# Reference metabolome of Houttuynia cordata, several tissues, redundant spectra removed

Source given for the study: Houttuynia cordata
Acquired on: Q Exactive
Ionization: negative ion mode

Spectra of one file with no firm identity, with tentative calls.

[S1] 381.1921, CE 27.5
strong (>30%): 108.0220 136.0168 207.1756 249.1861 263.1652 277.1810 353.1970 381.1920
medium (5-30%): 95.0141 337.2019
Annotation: Tentative composition C20H29O7-.
Annotated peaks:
- 381.1920 C20H29O7- precursor
- 353.1970 C19H29O6- (CO lost)
- 337.2019 C19H29O5- (CO2 lost)
- 277.1810 C17H25O3-
- 263.1652 C16H23O3-
- 249.1861 C16H25O2-
- 207.1756 C14H23O-
- 136.0168 C7H4O3-•
- 108.0220 C6H4O2-•
- 95.0141 C5H3O2-

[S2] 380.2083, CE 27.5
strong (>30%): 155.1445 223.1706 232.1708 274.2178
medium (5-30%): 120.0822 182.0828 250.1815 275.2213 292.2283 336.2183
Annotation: Losses from the precursor: CO2 to 336.2183. Tentative formulas, best first: C20H30NO6- (score 0.67, explains 89%). Top candidate: [M-H]- of C20H31NO6. Under C20H30NO6-: peaks explained: 336.2183 C19H30NO4-, 292.2283 C18H30NO2-, 274.2178 C18H28NO-, 250.1815 C15H24NO2-, 232.1708 C15H22NO-, 223.1706 C14H23O2-, 182.0828 C9H12NO3-, 155.1445 C10H19O-, 120.0822 C8H10N-.

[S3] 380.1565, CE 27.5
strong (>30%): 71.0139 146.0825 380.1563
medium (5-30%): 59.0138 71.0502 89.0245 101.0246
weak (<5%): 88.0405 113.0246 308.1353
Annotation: Tentatively CC(C)(COC1OC(CO)C(O)C(O)C1O)C(O)C(=O)NCCC(=O)O or a related isomer (C15H27NO10, [M-H]-). Likely class: Fatty Acyls.
Annotated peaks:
- 380.1563 C15H26NO10- precursor
- 308.1353 C12H22NO8- (C3H4O2 lost)
- 146.0825 C6H12NO3-
- 113.0246 C5H5O3-
- 101.0246 C4H5O3-
- 89.0245 C3H5O3-
- 88.0405 C3H6NO2-
- 71.0502 C4H7O-
- 71.0139 C3H3O2-
- 59.0138 C2H3O2-
Possible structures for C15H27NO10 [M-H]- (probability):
- 0.70 CC(C)(COC1OC(CO)C(O)C(O)C1O)C(O)C(=O)NCCC(=O)O
- 0.30 other

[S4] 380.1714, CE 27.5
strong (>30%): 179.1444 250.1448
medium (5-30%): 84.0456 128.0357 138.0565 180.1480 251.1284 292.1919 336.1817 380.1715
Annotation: Tentative composition C19H26NO7-.
Annotated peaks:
- 380.1715 C19H26NO7- precursor
- 336.1817 C18H26NO5- (CO2 lost)
- 292.1919 C17H26NO3- (C2O4 lost)
- 251.1284 C14H19O4-
- 250.1448 C14H20NO3-
- 179.1444 C12H19O-
- 138.0565 C7H8NO2-
- 128.0357 C5H6NO3-
- 84.0456 C4H6NO-

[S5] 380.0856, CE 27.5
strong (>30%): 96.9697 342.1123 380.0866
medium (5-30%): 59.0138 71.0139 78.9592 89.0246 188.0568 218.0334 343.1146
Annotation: Losses from the precursor: C6H10O5 to 218.0334. Low-mass fragments fit 89.0246 C3H5O3-, 71.0139 C3H3O2-, 59.0138 C2H3O2-. Possible markers: 89.0246 (lactate).

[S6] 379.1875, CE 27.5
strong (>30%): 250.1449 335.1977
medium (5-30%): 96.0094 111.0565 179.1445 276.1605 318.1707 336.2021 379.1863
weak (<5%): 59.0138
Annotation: Losses from the precursor: CO2 to 335.1977, C5H7NO3 to 250.1449. Low-mass fragments fit 111.0565 C5H7N2O-, 96.0094 C4H2NO2-. Tentative formulas, best first: C19H27N2O6- (score 0.22, explains 79%).

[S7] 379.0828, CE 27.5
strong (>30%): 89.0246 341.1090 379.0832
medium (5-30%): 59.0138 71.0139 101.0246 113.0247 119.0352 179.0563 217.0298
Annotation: Losses from the precursor: C6H10O5 to 217.0298. Low-mass fragments fit 119.0352 C4H7O4-, 113.0247 C5H5O3-, 101.0246 C4H5O3-, 89.0246 C3H5O3-, 71.0139 C3H3O2-, 59.0138 C2H3O2-. Possible markers: 89.0246 (lactate).

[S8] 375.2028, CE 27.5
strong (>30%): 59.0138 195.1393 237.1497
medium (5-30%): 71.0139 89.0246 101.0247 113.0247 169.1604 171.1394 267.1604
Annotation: Tentative composition C18H31O8-.
Annotated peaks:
- 267.1604 C15H23O4-
- 237.1497 C14H21O3-
- 195.1393 C12H19O2-
- 171.1394 C10H19O2-
- 169.1604 C11H21O-
- 113.0247 C5H5O3-
- 101.0247 C4H5O3-
- 89.0246 C3H5O3-
- 71.0139 C3H3O2-
- 59.0138 C2H3O2-
Possible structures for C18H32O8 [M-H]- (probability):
- 0.14 O=C(O)CCCCCCCC=CCCOC1OC(CO)C(O)C(O)C1O
- 0.03 CCCCCC(CCC1CCC(=O)O1)OC1OC(CO)C(O)C(O)C1O
- 0.83 other
